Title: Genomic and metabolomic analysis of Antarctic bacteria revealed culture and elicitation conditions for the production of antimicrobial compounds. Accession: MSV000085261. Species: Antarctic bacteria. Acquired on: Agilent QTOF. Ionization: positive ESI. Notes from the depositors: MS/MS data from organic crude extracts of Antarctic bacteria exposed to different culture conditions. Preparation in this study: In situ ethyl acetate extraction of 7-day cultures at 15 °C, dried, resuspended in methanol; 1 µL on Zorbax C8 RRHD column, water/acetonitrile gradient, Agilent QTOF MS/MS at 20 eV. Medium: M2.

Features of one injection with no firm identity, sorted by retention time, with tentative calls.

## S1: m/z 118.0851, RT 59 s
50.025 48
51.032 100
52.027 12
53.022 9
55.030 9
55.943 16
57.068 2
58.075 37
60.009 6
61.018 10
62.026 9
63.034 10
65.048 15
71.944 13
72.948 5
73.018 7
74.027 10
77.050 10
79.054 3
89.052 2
Composition C5H12NO2+; not identified further.

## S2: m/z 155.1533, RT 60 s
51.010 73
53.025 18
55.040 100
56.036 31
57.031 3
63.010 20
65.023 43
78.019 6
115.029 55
Tentative composition C9H19N2+. This scan alone may not settle the call.

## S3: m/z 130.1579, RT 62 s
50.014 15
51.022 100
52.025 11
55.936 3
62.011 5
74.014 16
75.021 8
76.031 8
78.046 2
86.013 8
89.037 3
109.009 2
Composition C8H20N+; not identified further. This scan alone may not settle the call.

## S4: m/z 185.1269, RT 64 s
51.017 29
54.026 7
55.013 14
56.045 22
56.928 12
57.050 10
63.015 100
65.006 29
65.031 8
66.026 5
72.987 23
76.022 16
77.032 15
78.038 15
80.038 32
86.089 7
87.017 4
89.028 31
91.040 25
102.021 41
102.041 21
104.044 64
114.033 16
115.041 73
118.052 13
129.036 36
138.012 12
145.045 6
Tentative composition C9H17N2O2+. This scan alone may not settle the call. Some main peaks are unassigned, so the spectrum may be mixed.

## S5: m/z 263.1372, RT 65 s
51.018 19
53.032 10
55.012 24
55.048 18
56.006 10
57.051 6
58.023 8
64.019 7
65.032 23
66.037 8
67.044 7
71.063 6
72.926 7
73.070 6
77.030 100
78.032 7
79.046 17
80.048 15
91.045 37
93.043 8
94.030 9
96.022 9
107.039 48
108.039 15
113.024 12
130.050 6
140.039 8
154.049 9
Composition C14H19N2O3+; not identified further. This scan alone may not settle the call. Some main peaks are unassigned, so the spectrum may be mixed.

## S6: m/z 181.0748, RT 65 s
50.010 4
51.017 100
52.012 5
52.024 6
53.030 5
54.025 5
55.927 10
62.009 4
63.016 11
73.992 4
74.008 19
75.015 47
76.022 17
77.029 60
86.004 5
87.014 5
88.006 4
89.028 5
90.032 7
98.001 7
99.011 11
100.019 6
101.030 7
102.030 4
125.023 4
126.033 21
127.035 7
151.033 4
Composition C12H9N2+; not identified further. This scan alone may not settle the call. Some main peaks are unassigned, so the spectrum may be mixed.

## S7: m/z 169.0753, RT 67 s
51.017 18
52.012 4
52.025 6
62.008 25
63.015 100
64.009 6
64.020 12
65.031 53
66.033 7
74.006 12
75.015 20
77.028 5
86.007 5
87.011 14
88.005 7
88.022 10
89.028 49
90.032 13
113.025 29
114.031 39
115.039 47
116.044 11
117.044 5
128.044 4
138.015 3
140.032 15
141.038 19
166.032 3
Composition C11H9N2+; not identified further. This scan alone may not settle the call. Some main peaks are unassigned, so the spectrum may be mixed.

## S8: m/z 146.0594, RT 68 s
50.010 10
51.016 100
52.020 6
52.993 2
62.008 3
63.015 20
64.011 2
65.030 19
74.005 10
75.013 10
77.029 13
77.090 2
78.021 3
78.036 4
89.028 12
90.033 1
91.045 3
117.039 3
Composition C9H8NO+; not identified further. Some main peaks are unassigned, so the spectrum may be mixed.

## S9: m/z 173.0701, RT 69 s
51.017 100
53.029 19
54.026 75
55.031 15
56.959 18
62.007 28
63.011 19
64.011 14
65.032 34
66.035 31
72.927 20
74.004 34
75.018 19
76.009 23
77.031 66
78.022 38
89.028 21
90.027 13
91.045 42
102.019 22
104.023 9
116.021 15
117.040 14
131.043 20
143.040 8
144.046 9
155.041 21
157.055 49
Composition C10H9N2O+; not identified further. This scan alone may not settle the call. Some main peaks are unassigned, so the spectrum may be mixed.

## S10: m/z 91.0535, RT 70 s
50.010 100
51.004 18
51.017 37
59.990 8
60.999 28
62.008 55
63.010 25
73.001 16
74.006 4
Tentative composition C7H7+. This scan alone may not settle the call. Some main peaks are unassigned, so the spectrum may be mixed.

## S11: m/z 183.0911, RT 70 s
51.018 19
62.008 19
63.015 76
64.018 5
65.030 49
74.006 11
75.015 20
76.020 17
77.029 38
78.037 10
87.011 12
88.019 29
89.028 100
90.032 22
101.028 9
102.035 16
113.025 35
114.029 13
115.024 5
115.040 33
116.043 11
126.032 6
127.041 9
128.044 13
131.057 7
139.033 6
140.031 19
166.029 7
Tentative composition C12H11N2+. This scan alone may not settle the call. Some main peaks are unassigned, so the spectrum may be mixed.

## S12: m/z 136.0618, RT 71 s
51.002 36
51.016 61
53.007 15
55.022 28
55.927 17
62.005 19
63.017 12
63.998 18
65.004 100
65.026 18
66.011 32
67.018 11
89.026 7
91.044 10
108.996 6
Tentative composition C5H6N5+. This scan alone may not settle the call. Some main peaks are unassigned, so the spectrum may be mixed.

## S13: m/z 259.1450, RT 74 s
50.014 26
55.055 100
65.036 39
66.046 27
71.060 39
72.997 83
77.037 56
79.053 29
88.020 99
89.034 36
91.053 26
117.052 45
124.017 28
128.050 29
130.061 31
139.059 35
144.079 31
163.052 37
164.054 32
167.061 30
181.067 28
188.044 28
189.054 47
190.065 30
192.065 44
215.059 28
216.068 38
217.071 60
Small ions: 71.060 C3H7N2+, 55.055 C4H7+.

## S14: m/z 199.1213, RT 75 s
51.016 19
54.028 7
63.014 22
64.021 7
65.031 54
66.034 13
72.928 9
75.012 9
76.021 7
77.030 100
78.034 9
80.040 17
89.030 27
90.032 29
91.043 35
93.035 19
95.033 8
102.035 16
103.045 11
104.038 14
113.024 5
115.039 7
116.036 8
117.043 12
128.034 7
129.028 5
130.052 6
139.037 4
Composition C13H15N2+; not identified further. This scan alone may not settle the call. Some main peaks are unassigned, so the spectrum may be mixed.

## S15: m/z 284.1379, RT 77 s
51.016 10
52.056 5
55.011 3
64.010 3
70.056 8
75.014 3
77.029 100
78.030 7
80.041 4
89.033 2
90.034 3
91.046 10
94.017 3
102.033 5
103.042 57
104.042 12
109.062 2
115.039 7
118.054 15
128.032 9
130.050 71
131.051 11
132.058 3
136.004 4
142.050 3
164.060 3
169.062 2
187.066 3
Composition C16H18N3O2+; not identified further. This scan alone may not settle the call. Some main peaks are unassigned, so the spectrum may be mixed.
